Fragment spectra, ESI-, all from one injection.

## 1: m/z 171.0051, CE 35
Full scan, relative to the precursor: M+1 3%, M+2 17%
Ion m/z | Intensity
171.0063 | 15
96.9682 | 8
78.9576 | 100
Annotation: Tentatively Glycerol 3-phosphate, O=P(O)(O)OCC(O)CO (C3H9O6P, [M-H]-). RT 416 s.

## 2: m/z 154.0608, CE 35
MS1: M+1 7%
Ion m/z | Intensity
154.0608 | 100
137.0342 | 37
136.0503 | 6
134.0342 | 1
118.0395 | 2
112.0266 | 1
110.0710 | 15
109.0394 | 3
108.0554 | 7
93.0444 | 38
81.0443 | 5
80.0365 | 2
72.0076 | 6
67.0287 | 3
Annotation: Composition C6H8N3O2-; not identified further. A better scan would help confirm this. RT 425 s.

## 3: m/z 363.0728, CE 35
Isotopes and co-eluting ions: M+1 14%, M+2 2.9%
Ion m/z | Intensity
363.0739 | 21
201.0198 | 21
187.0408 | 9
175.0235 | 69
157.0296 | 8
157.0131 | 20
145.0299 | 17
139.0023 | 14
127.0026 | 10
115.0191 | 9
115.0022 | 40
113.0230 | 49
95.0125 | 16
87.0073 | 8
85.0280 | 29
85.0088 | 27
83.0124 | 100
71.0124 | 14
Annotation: Ion formula probably C17H15O9-. RT 434 s.

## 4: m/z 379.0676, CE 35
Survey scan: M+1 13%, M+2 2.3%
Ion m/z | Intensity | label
379.0678 | 54 | C17H15O10- (precursor)
221.0465 | 100 | C11H9O5-
203.0358 | 56 | C11H7O4-
201.0199 | 19 | 
185.0250 | 20 | 
175.0403 | 15 | C10H7O3-
175.0240 | 88 | C6H7O6-
159.0296 | 16 | C6H7O5-
157.0126 | 20 | 
143.0141 | 24 | 
129.0179 | 42 | 
115.0194 | 18 | 
115.0024 | 47 | 
113.0230 | 36 | 
111.0074 | 16 | 
85.0280 | 29 | 
83.0124 | 61 | 
71.0126 | 20 | 
Annotation: Ion formula probably C17H15O10-. Estimated probability 0.77. RT 444 s.

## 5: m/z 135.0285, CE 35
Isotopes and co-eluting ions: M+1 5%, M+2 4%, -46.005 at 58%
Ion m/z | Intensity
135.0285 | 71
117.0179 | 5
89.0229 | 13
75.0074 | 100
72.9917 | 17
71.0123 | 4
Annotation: Composition C4H7O5-; not identified further. RT 472 s.

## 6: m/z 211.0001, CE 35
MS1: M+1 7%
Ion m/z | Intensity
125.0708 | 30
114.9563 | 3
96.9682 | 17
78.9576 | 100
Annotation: Reads as inorganic or metal-containing ion. Estimated probability 0.80. RT 496 s.

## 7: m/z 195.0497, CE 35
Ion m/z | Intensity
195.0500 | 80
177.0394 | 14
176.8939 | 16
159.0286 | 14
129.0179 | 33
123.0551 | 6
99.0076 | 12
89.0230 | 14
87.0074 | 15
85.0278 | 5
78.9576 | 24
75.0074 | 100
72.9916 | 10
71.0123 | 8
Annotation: Composition C6H11O7-; not identified further. A better scan would help confirm this. The spectrum may be mixed. RT 499 s.

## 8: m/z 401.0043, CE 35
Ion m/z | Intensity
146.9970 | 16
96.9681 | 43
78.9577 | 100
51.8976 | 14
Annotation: Reads as inorganic or metal-containing ion. Estimated probability 0.65. The spectrum may be mixed. RT 512 s.

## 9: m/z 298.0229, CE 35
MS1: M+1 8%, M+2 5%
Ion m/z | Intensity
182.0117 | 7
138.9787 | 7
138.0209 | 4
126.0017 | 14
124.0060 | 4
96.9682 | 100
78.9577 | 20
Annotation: Reads as inorganic or metal-containing ion. Estimated probability 0.80. RT 516 s.

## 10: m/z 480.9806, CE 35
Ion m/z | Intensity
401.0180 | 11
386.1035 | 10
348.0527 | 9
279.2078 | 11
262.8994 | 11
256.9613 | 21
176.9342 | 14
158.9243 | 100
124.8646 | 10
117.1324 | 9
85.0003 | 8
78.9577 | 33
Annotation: Composition C10H16N2O14P3-; not identified further. Some main peaks are unassigned, so the spectrum may be mixed. RT 545 s.

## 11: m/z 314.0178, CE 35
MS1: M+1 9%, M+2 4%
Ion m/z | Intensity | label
242.0332 | 76 | C6H12NO7S-
224.0228 | 13 | C6H10NO6S-
197.9568 | 4 | 
182.0117 | 44 | C4H8NO5S-
179.9960 | 14 | C4H6NO5S-
152.0009 | 9 | 
149.9849 | 5 | 
124.0060 | 100 | 
88.9866 | 18 | 
80.9638 | 4 | 
79.9561 | 4 | 
Annotation: Composition C8H12NO10S-; not identified further. Estimated probability 0.93. RT 555 s.

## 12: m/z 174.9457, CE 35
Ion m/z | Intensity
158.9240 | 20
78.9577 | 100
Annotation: Reads as inorganic or metal-containing ion. Estimated probability 0.65. RT 591 s.

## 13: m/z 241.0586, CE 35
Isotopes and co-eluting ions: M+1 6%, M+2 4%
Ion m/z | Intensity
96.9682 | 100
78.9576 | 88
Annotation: Ion C6H14N2O6P-, likely [M-H]- of C6H15N2O6P; structure open. RT 594 s.

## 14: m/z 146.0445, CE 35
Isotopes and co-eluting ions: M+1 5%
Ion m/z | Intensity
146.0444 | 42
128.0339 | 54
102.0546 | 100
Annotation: Composition C5H8NO4-; not identified further. A better scan would help confirm this. RT 598 s.

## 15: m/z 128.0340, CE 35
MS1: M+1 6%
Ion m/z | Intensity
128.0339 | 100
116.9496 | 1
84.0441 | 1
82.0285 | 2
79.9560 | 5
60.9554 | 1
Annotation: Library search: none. No formula scored well. Mass differences fit CO2 to 84.0441, CH2O2 to 82.0285. RT 598 s.

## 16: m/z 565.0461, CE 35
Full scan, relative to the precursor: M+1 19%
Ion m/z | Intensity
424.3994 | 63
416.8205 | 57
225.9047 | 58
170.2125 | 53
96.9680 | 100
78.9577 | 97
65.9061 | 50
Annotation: Composition C15H23N2O17P2-; not identified further. Some main peaks are unassigned, so the spectrum may be mixed. RT 608 s.

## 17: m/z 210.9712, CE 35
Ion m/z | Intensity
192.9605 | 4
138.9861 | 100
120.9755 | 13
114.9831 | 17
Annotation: Reads as inorganic or metal-containing ion. Estimated probability 0.80. RT 615 s.

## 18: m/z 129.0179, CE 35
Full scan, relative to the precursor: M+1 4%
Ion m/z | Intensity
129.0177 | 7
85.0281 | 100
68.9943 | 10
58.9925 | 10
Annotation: Ion formula probably C5H5O4-. RT 632 s.

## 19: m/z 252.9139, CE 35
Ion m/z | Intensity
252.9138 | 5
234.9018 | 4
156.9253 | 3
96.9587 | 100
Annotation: Reads as inorganic or metal-containing ion. Estimated probability 0.80. RT 635 s.

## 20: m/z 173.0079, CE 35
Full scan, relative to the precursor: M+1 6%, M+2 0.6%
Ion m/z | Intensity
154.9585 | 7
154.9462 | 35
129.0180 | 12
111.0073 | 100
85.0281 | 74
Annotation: Ion formula probably C6H5O6-. A better scan would help confirm this. RT 638 s.

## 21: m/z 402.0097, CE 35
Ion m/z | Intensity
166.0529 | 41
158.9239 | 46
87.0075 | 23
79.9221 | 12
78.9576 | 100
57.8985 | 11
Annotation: [M-H]- of C9H15N3O11P2, probably Cytidine 5'-diphosphate, N=c1ccn(C2OC(COP(=O)(O)OP(=O)(O)O)C(O)C2O)c(O)n1. RT 651 s.

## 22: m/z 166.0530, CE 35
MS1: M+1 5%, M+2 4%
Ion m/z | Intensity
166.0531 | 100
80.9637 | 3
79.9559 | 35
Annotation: Ion formula probably C7H9N3P-. May be an in-source fragment. RT 654 s.

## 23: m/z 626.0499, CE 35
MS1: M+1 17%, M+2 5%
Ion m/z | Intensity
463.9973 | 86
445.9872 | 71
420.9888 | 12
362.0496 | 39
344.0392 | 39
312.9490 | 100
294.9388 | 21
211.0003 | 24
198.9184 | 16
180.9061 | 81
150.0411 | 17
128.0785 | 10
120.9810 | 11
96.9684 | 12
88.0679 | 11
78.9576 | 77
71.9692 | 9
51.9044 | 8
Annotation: [M+Na-2H]- of C16H25N5O16P2; probably Guanosine diphosphate mannose, Nc1nc2c(ncn2C2OC(COP(=O)(O)OP(=O)(O)OC3OC(CO)C(O)C(O)C3O)C(O)C2O)c(=O)[nH]1 or a near isomer. Class: Purine nucleotides. This ion alone may not settle the call. Estimated probability 0.87. RT 661 s.

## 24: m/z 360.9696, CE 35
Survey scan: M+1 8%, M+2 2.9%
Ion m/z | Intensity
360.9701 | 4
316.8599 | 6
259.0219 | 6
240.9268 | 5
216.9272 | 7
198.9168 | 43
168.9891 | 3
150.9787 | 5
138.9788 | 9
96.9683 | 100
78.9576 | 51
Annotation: Reads as inorganic or metal-containing ion. Estimated probability 0.80. RT 664 s.

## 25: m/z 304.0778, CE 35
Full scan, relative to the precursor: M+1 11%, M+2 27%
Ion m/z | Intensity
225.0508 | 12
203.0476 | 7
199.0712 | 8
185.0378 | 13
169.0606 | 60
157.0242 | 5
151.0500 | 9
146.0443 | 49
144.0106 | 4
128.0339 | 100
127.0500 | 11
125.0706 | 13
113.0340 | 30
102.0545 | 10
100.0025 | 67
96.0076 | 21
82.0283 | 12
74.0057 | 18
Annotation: Ion C10H14N3O8-, likely [M-H]- of C10H15N3O8; structure open. RT 678 s.

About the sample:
Source: Mus musculus
Acquired on: Thermo Q Exactive Orbitrap
Method: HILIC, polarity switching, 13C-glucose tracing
Material: placenta
Genotype: wild type
Sample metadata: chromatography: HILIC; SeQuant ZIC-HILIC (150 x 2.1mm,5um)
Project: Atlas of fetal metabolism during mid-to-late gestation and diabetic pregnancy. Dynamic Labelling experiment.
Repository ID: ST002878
